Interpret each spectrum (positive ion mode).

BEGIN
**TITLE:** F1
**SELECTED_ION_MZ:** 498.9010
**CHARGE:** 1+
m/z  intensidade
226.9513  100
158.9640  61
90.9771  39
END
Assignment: Reads as salt cluster ion (C7H3O10F6Na6+). tR 1.8 min.

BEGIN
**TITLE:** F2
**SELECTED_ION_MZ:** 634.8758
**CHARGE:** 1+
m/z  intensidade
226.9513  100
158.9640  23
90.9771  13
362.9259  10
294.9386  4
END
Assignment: Likely inorganic or metal-containing ion. tR 1.8 min.

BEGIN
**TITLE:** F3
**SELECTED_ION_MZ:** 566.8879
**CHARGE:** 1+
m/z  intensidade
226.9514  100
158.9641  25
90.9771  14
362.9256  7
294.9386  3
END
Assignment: Likely inorganic or metal-containing ion. tR 1.8 min.

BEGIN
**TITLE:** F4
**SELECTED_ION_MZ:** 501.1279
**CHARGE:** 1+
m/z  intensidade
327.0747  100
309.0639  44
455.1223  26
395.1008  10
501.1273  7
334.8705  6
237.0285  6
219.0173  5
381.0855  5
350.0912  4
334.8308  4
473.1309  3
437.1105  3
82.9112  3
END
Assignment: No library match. Ranked ion formulas (unconfirmed): C19H25N4O10S+ 0.12. Precursor loses CH2O2 to 455.1223. tR 3.9 min.

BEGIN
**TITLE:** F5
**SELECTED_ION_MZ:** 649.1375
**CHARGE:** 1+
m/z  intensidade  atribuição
347.0942  100  C12H20NaO10+
649.1356  55  C27H30NaO17+ precursor
334.8708  14
334.8330  10
347.1343  8  C15H23O9+
423.3494  6
334.9352  5
128.9100  5
135.9999  4
124.8969  4
END
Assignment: Ion formula probably C27H30NaO17+. Likely class: Flavonoids. tR 4.0 min.

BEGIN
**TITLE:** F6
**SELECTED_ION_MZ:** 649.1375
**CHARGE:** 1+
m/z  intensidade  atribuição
347.0949  100  C12H20NaO10+
649.1364  54  C27H30NaO17+ precursor
334.8312  23
334.8706  11
153.0186  7  C7H5O4+
627.2430  6
310.3655  6
385.9133  6
204.7668  6
70.0749  5
117.0648  5
58.0449  5
END
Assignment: Ion formula probably C27H30NaO17+. Likely class: Flavonoids. tR 4.2 min.

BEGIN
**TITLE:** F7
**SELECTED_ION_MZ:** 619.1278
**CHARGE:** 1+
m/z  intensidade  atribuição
317.0839  100  C11H18NaO9+
619.1261  74  C26H28NaO16+ precursor
153.0182  11  C7H5O4+
185.0420  5  C6H10NaO5+
303.0565  4
261.8811  4
256.0237  4
113.9793  3
184.8443  3
END
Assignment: [M+Na]+ of C26H28O16; a weak lead is Quercetin 3-sambubioside, O=c1c(OC2OC(CO)C(O)C(O)C2OC2OCC(O)C(O)C2O)c(-c2ccc(O)c(O)c2)oc2cc(O)cc(O)c12 or something close to it. Likely class: Flavonoids. tR 4.2 min.
Ranked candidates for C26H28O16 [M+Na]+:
Quercetin 3-sambubioside, O=c1c(OC2OC(CO)C(O)C(O)C2OC2OCC(O)C(O)C2O)c(-c2ccc(O)c(O)c2)oc2cc(O)cc(O)c12 (29%)
Quercetin-3-O-vicianoside, O=c1c(OC2OC(COC3OCC(O)C(O)C3O)C(O)C(O)C2O)c(-c2ccc(O)c(O)c2)oc2cc(O)cc(O)c12 (5%)
not listed (66%)

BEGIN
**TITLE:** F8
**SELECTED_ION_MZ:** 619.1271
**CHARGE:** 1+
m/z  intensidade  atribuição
317.0838  100  C11H18NaO9+
619.1270  76  C26H28NaO16+ precursor
153.0182  14  C7H5O4+
321.9243  7
592.2151  7
442.6665  6
185.0423  6  C6H10NaO5+
235.8294  5
52.9465  4
END
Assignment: [M+Na]+ of C26H28O16; a weak lead is Quercetin 3-sambubioside, O=c1c(OC2OC(CO)C(O)C(O)C2OC2OCC(O)C(O)C2O)c(-c2ccc(O)c(O)c2)oc2cc(O)cc(O)c12 or something close to it. Likely class: Flavonoids. tR 4.2 min.
Ranked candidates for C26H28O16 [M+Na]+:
Quercetin 3-sambubioside, O=c1c(OC2OC(CO)C(O)C(O)C2OC2OCC(O)C(O)C2O)c(-c2ccc(O)c(O)c2)oc2cc(O)cc(O)c12 (29%)
Quercetin-3-O-vicianoside, O=c1c(OC2OC(COC3OCC(O)C(O)C3O)C(O)C(O)C2O)c(-c2ccc(O)c(O)c2)oc2cc(O)cc(O)c12 (5%)
not listed (66%)

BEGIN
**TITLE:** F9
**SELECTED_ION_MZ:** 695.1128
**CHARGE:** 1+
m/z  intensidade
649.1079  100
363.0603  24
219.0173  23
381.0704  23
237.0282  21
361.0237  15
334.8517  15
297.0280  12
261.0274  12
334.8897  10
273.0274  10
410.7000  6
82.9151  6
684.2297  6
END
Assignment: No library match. No confident formula. Precursor loses CH2O2 to 649.1079. tR 4.3 min.

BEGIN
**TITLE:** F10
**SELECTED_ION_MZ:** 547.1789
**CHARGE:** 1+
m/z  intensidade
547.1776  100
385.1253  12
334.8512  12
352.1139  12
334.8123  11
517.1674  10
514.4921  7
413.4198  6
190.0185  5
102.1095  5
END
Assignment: Ion formula probably C25H32NaO12+. tR 4.3 min.

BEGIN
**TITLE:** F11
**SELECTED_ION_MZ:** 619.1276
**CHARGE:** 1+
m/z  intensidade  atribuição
317.0841  100  C11H18NaO9+
619.1261  58  C26H28NaO16+ precursor
153.0182  13  C7H5O4+
334.8406  11
552.3131  4
77.9885  3
82.9171  3
142.0376  3
143.0367  3
128.8393  3
273.0569  3
END
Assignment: Ion formula probably C26H28NaO16+. tR 4.3 min.
Ranked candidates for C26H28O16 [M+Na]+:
Quercetin-3-O-vicianoside, O=c1c(OC2OC(COC3OCC(O)C(O)C3O)C(O)C(O)C2O)c(-c2ccc(O)c(O)c2)oc2cc(O)cc(O)c12 (14%)
Quercetin 3-sambubioside, O=c1c(OC2OC(CO)C(O)C(O)C2OC2OCC(O)C(O)C2O)c(-c2ccc(O)c(O)c2)oc2cc(O)cc(O)c12 (4%)
O=c1c(O)c(-c2ccc(O)c(O)c2)oc2cc(OC3OC(COC4OCC(O)C(O)C4O)C(O)C(O)C3O)cc(O)c12 (3%)
not listed (79%)

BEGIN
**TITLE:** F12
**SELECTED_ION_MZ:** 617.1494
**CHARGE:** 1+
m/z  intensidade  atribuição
153.0181  100  C7H5O4+
303.0497  94  C15H11O7+
331.0998  77  C12H20NaO9+
617.1470  55  C27H30NaO15+ precursor
185.0418  15  C6H10NaO5+
315.0713  9  C13H15O9+
309.0364  7  C15H10NaO6+
334.8696  5
334.8306  3
308.0285  3
82.9247  2
606.0182  2
552.2750  2
260.7831  2
END
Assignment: [M+Na]+ of C27H30O15; a weak lead is kaempferol-3-O-rutinoside, CC1OC(OCC2OC(Oc3c(-c4ccc(O)cc4)oc4cc(O)cc(O)c4c3=O)C(O)C(O)C2O)C(O)C(O)C1O or something close to it. Likely class: Flavonoids. tR 4.4 min.
Ranked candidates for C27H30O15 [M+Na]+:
kaempferol-3-O-rutinoside, CC1OC(OCC2OC(Oc3c(-c4ccc(O)cc4)oc4cc(O)cc(O)c4c3=O)C(O)C(O)C2O)C(O)C(O)C1O (64%)
Kaempferol-7-O-neohesperidoside, CC1OC(OC2C(Oc3c(-c4ccc(O)cc4)oc4cc(O)cc(O)c4c3=O)OC(CO)C(O)C2O)C(O)C(O)C1O (5%)
not listed (31%)

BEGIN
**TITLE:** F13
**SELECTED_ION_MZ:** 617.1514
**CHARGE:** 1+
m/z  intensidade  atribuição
331.0995  100  C12H20NaO9+
153.0181  75  C7H5O4+
617.1481  74  C27H30NaO15+ precursor
303.0497  69  C15H11O7+
185.0426  19  C6H10NaO5+
334.8359  9
309.0355  8
315.0720  7  C13H15O9+
308.0275  7
334.8749  6
253.0423  4
364.6638  3
97.0283  3
426.4619  3
END
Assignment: [M+Na]+ of C27H30O15; a weak lead is kaempferol-3-O-rutinoside, CC1OC(OCC2OC(Oc3c(-c4ccc(O)cc4)oc4cc(O)cc(O)c4c3=O)C(O)C(O)C2O)C(O)C(O)C1O or something close to it. tR 4.4 min.
Ranked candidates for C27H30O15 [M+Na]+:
kaempferol-3-O-rutinoside, CC1OC(OCC2OC(Oc3c(-c4ccc(O)cc4)oc4cc(O)cc(O)c4c3=O)C(O)C(O)C2O)C(O)C(O)C1O (63%)
Kaempferol-7-O-neohesperidoside, CC1OC(OC2C(Oc3c(-c4ccc(O)cc4)oc4cc(O)cc(O)c4c3=O)OC(CO)C(O)C2O)C(O)C(O)C1O (5%)
not listed (32%)

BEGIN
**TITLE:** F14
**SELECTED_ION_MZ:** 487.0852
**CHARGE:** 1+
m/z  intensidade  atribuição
487.0843  100  C21H20NaO12+ precursor
185.0419  28  C6H10NaO5+
325.0321  14  C15H10NaO7+
324.0226  7
141.0337  1
197.0929  1
END
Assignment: [M+Na]+ of C21H20O12; a weak lead is Hyperoside, O=c1c(OC2OC(CO)C(O)C(O)C2O)c(-c2ccc(O)c(O)c2)oc2cc(O)cc(O)c12 or something close to it. tR 4.5 min.
Ranked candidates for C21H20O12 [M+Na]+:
Hyperoside, O=c1c(OC2OC(CO)C(O)C(O)C2O)c(-c2ccc(O)c(O)c2)oc2cc(O)cc(O)c12 (65%)
Isoquercitroside, O=c1c(OC2OC(C(O)CO)C(O)C2O)c(-c2ccc(O)c(O)c2)oc2cc(O)cc(O)c12 (8%)
not listed (27%)

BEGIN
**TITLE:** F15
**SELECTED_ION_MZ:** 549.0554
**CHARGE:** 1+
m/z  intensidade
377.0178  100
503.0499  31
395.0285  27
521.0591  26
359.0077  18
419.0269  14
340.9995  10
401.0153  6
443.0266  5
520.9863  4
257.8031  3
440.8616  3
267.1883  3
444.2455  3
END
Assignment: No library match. Ranked ion formulas (unconfirmed): C20H21O16S+ 0.12. Precursor loses CO to 521.0591, CH2O2 to 503.0499. tR 4.5 min.

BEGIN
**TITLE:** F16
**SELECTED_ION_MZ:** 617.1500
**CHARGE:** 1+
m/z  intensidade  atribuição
617.1476  100  C27H30NaO15+ precursor
331.0996  50  C12H20NaO9+
153.0180  21  C7H5O4+
303.0487  20
334.8735  11
334.8327  6
543.6697  5
82.9278  5
303.0176  4  C5H12NaO13+
221.2571  4
104.9362  3
67.9280  3
61.0081  3
END
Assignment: Composition C27H30NaO15+; not identified further. This scan alone may not settle the call. tR 4.5 min.
Ranked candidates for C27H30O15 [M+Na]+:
kaempferol-3-O-rutinoside, CC1OC(OCC2OC(Oc3c(-c4ccc(O)cc4)oc4cc(O)cc(O)c4c3=O)C(O)C(O)C2O)C(O)C(O)C1O (30%)
Kaempferol-7-O-neohesperidoside, CC1OC(OC2C(Oc3cc(O)c4c(=O)c(O)c(-c5ccc(O)cc5)oc4c3)OC(CO)C(O)C2O)C(O)C(O)C1O (21%)
Multiflorin B, CC1OC(Oc2c(-c3ccc(O)cc3)oc3cc(O)cc(O)c3c2=O)C(O)C(O)C1OC1OC(CO)C(O)C(O)C1O (6%)
CC1OC(OCC2OC(Oc3cc(O)cc4oc(-c5ccc(O)cc5)c(O)c(=O)c34)C(O)C(O)C2O)C(O)C(O)C1O (3%)
not listed (40%)

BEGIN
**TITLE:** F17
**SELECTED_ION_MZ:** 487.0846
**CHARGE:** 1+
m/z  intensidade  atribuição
487.0844  100  C21H20NaO12+ precursor
185.0420  26  C6H10NaO5+
325.0316  15  C15H10NaO7+
324.0237  5  C15H9NaO7+•
334.8724  1
END
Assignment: [M+Na]+ of C21H20O12; a weak lead is Hyperoside, O=c1c(OC2OC(CO)C(O)C(O)C2O)c(-c2ccc(O)c(O)c2)oc2cc(O)cc(O)c12 or something close to it. tR 4.5 min.
Ranked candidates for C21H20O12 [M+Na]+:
Hyperoside, O=c1c(OC2OC(CO)C(O)C(O)C2O)c(-c2ccc(O)c(O)c2)oc2cc(O)cc(O)c12 (65%)
Isoquercitroside, O=c1c(OC2OC(C(O)CO)C(O)C2O)c(-c2ccc(O)c(O)c2)oc2cc(O)cc(O)c12 (8%)
not listed (27%)

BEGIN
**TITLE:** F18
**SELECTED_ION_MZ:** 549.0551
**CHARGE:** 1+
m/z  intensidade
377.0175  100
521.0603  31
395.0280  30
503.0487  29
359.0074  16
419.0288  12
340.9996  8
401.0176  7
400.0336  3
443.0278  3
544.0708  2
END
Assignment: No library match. No confident formula. Precursor loses CO to 521.0603, CH2O2 to 503.0487. tR 4.5 min.

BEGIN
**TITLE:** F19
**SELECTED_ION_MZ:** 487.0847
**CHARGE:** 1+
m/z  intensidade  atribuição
487.0845  100  C21H20NaO12+ precursor
185.0419  24  C6H10NaO5+
325.0314  14  C15H10NaO7+
324.0238  6  C15H9NaO7+•
END
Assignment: [M+Na]+ of C21H20O12; a weak lead is Hyperoside, O=c1c(OC2OC(CO)C(O)C(O)C2O)c(-c2ccc(O)c(O)c2)oc2cc(O)cc(O)c12 or something close to it. tR 4.5 min.
Ranked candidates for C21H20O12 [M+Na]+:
Hyperoside, O=c1c(OC2OC(CO)C(O)C(O)C2O)c(-c2ccc(O)c(O)c2)oc2cc(O)cc(O)c12 (65%)
Isoquercitroside, O=c1c(OC2OC(C(O)CO)C(O)C2O)c(-c2ccc(O)c(O)c2)oc2cc(O)cc(O)c12 (8%)
not listed (27%)

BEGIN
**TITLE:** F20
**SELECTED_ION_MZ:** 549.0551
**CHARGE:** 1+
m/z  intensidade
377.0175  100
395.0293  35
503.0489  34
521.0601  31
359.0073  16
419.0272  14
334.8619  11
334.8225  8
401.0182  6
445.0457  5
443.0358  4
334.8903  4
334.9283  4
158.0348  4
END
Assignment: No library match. No confident formula. Precursor loses CO to 521.0601, CH2O2 to 503.0489. tR 4.6 min.

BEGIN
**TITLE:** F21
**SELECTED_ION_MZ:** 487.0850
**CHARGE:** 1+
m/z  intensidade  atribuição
487.0844  100  C21H20NaO12+ precursor
185.0420  25  C6H10NaO5+
325.0327  16  C15H10NaO7+
334.8667  3
324.0252  3  C15H9NaO7+•
334.8280  2
334.9217  1
458.9021  1
344.3916  1
82.9186  1
END
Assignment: [M+Na]+ of C21H20O12; a weak lead is Hyperoside, O=c1c(OC2OC(CO)C(O)C(O)C2O)c(-c2ccc(O)c(O)c2)oc2cc(O)cc(O)c12 or something close to it. tR 4.6 min.
Ranked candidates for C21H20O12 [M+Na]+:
Hyperoside, O=c1c(OC2OC(CO)C(O)C(O)C2O)c(-c2ccc(O)c(O)c2)oc2cc(O)cc(O)c12 (64%)
Isoquercitroside, O=c1c(OC2OC(C(O)CO)C(O)C2O)c(-c2ccc(O)c(O)c2)oc2cc(O)cc(O)c12 (8%)
not listed (28%)

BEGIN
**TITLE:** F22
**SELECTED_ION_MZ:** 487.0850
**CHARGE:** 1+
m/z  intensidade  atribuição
487.0846  100  C21H20NaO12+ precursor
185.0420  28  C6H10NaO5+
325.0323  13  C15H10NaO7+
334.8702  8
334.8261  7
324.0242  6  C15H9NaO7+•
482.4870  3
310.3249  3
445.1969  3
240.2182  2
101.9219  2
87.0991  2
END
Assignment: [M+Na]+ of C21H20O12; a weak lead is Isoquercitroside, O=c1c(OC2OC(C(O)CO)C(O)C2O)c(-c2ccc(O)c(O)c2)oc2cc(O)cc(O)c12 or something close to it. This scan alone may not settle the call. tR 4.6 min.
Ranked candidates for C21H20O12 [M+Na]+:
Isoquercitroside, O=c1c(OC2OC(C(O)CO)C(O)C2O)c(-c2ccc(O)c(O)c2)oc2cc(O)cc(O)c12 (40%)
O=c1c(OC2OC(CO)C(O)C(O)C2O)c(-c2ccc(O)c(O)c2)oc2c(O)ccc(O)c12 (4%)
O=c1c(OC2OC(O)C(O)C(O)C2CO)c(-c2ccc(O)c(O)c2)oc2cc(O)cc(O)c12 (3%)
O=c1c(OC2OC(C(O)CO)C(O)C2O)c(-c2ccc(O)cc2)oc2c(O)c(O)cc(O)c12 (3%)
O=c1c(OC2OC(CO)C(O)C(O)C2O)c(-c2ccc(O)c(O)c2)oc2ccc(O)c(O)c12 (3%)
not listed (47%)

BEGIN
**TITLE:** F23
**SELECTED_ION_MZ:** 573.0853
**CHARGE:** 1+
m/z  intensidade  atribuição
573.0851  100  C24H22NaO15+ precursor
271.0424  28  C9H12NaO8+
325.0322  26  C15H10NaO7+
334.8597  21
529.0957  17  C23H22NaO13+ loss of CO2
498.7906  7
549.5867  6
334.8219  6
91.9074  6
71.0742  5
END
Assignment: [M+Na]+ of C24H22O15; a weak lead is Quercetin 3-O-malonylglucoside, O=C(O)CC(=O)OCC1OC(Oc2c(-c3ccc(O)c(O)c3)oc3cc(O)cc(O)c3c2=O)C(O)C(O)C1O or something close to it. Likely class: Flavonoids. tR 4.7 min.
Ranked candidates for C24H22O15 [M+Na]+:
Quercetin 3-O-malonylglucoside, O=C(O)CC(=O)OCC1OC(Oc2c(-c3ccc(O)c(O)c3)oc3cc(O)cc(O)c3c2=O)C(O)C(O)C1O (20%)
O=C(O)CC(=O)OC1C(Oc2c(-c3ccc(O)c(O)c3)oc3cc(O)cc(O)c3c2=O)OC(CO)C(O)C1O (6%)
O=C(O)CC(=O)OC1C(O)C(CO)OC(Oc2c(-c3ccc(O)c(O)c3)oc3cc(O)cc(O)c3c2=O)C1O (4%)
not listed (70%)

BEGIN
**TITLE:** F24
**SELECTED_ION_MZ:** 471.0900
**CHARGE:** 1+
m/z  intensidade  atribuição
471.0894  100  C21H20NaO11+ precursor
185.0420  23  C6H10NaO5+
309.0367  15  C15H10NaO6+
308.0285  6  C15H9NaO6+•
334.8709  2
147.0439  2  C9H7O2+
334.8322  1
334.9314  1
79.0061  1
72.9994  1
51.9272  1
END
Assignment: Likely Kaempferol-3-O-glucoside, O=c1c(OC2OC(CO)C(O)C(O)C2O)c(-c2ccc(O)cc2)oc2cc(O)cc(O)c12 or a close isomer (C21H20O11, [M+Na]+). Likely class: Flavonoids. tR 4.7 min.
Ranked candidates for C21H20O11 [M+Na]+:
Kaempferol-3-O-glucoside, O=c1c(OC2OC(CO)C(O)C(O)C2O)c(-c2ccc(O)cc2)oc2cc(O)cc(O)c12 (80%)
kaempferol 3-O-glucofuranoside, O=c1c(OC2OC(C(O)CO)C(O)C2O)c(-c2ccc(O)cc2)oc2cc(O)cc(O)c12 (4%)
not listed (16%)

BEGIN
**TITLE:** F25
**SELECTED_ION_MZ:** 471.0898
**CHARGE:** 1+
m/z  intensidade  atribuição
471.0894  100  C21H20NaO11+ precursor
185.0419  23  C6H10NaO5+
309.0367  14  C15H10NaO6+
308.0288  5  C15H9NaO6+•
END
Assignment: Likely Kaempferol-3-O-glucoside, O=c1c(OC2OC(CO)C(O)C(O)C2O)c(-c2ccc(O)cc2)oc2cc(O)cc(O)c12 or a close isomer (C21H20O11, [M+Na]+). Likely class: Flavonoids. tR 4.7 min.
Ranked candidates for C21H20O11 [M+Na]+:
Kaempferol-3-O-glucoside, O=c1c(OC2OC(CO)C(O)C(O)C2O)c(-c2ccc(O)cc2)oc2cc(O)cc(O)c12 (82%)
kaempferol 3-O-glucofuranoside, O=c1c(OC2OC(C(O)CO)C(O)C2O)c(-c2ccc(O)cc2)oc2cc(O)cc(O)c12 (4%)
not listed (14%)

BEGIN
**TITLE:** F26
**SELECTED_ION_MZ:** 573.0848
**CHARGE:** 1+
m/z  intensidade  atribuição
573.0841  100  C24H22NaO15+ precursor
271.0423  37  C9H12NaO8+
334.8700  20
325.0322  11  C15H10NaO7+
529.0929  11
227.0520  11  C8H12NaO6+
334.8307  8
487.0832  8  C21H20NaO12+ loss of C3H2O3
147.0709  6
381.0049  6  C13H10NaO12+
334.9270  6
END
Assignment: [M+Na]+ of C24H22O15; a weak lead is Quercetin 3-O-malonylglucoside, O=C(O)CC(=O)OCC1OC(Oc2c(-c3ccc(O)c(O)c3)oc3cc(O)cc(O)c3c2=O)C(O)C(O)C1O or something close to it. Likely class: Flavonoids. tR 4.7 min.
Ranked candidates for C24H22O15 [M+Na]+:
Quercetin 3-O-malonylglucoside, O=C(O)CC(=O)OCC1OC(Oc2c(-c3ccc(O)c(O)c3)oc3cc(O)cc(O)c3c2=O)C(O)C(O)C1O (20%)
O=C(O)CC(=O)OCC1OC(Oc2cc3c(O)cc(=O)cc-3oc2-c2cc(O)c(O)c(O)c2)C(O)C(O)C1O (11%)
not listed (69%)

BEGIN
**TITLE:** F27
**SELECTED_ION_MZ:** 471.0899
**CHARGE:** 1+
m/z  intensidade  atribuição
471.0895  100  C21H20NaO11+ precursor
185.0420  26  C6H10NaO5+
309.0371  13  C15H10NaO6+
308.0302  7  C15H9NaO6+•
367.3120  2
78.8849  2
92.9731  2
96.9412  2
75.0918  2
56.9445  2
END
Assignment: Likely Kaempferol-3-O-glucoside, O=c1c(OC2OC(CO)C(O)C(O)C2O)c(-c2ccc(O)cc2)oc2cc(O)cc(O)c12 or a close isomer (C21H20O11, [M+Na]+). Likely class: Flavonoids. tR 4.7 min.
Ranked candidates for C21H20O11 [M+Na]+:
Kaempferol-3-O-glucoside, O=c1c(OC2OC(CO)C(O)C(O)C2O)c(-c2ccc(O)cc2)oc2cc(O)cc(O)c12 (79%)
kaempferol 3-O-glucofuranoside, O=c1c(OC2OC(C(O)CO)C(O)C2O)c(-c2ccc(O)cc2)oc2cc(O)cc(O)c12 (4%)
not listed (17%)

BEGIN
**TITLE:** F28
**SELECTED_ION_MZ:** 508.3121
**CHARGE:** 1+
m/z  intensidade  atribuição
275.2004  100  C18H27O2+
173.1172  75  C9H17O3+
195.1377  51  C12H19O2+
213.1483  42  C12H21O3+
155.1064  27  C9H15O2+
293.2111  21
189.1119  15  C9H17O4+
257.1897  11  C18H25O+
149.1323  11  C11H17+
334.8989  11
107.0859  11  C8H11+
109.1016  8  C8H13+
235.1686  8  C15H23O2+
159.1165  8  C12H15+
END
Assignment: Ion formula probably C24H46NO10+. tR 5.4 min.

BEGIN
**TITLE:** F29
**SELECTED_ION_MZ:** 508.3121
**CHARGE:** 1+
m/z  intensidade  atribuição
173.1172  100  C9H17O3+
275.2003  43  C18H27O2+
155.1065  35  C9H15O2+
293.2104  16
107.0858  10  C8H11+
189.1122  9  C9H17O4+
109.1012  9  C8H13+
213.1483  6  C12H21O3+
257.1898  6  C18H25O+
195.1377  5  C12H19O2+
121.1014  5  C9H13+
125.0961  5  C8H13O+
334.9203  5
133.1010  5  C10H13+
END
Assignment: Ion formula probably C24H46NO10+. tR 5.4 min.

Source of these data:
Species: Sanguisorba minor
Acquired on: Orbitrap Fusion
Material: flower
Setting: botanical garden, adult live plants
Dataset: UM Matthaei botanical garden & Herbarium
